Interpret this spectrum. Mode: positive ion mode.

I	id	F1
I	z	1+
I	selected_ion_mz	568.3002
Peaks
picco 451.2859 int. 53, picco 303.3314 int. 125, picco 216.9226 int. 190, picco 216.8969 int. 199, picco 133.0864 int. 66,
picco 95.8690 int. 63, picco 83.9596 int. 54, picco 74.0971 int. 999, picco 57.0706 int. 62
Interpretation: Formula: undetermined. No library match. RT 3.3 min.

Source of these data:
Instrument: Q Exactive HF
Run type: blank
Study: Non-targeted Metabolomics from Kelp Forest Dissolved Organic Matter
